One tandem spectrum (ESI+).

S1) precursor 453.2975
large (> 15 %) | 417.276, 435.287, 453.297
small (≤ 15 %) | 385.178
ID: The ion is C27H42NaO4+. This ion alone may not settle the call. RT 1194 s.

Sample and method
Organism: Caenorhabditis elegans
MS platform: Q Exactive HF
Sample: genotype: cest-33 mutant; material: worm body (endo-metabolome); method: positive ion mode
Dataset: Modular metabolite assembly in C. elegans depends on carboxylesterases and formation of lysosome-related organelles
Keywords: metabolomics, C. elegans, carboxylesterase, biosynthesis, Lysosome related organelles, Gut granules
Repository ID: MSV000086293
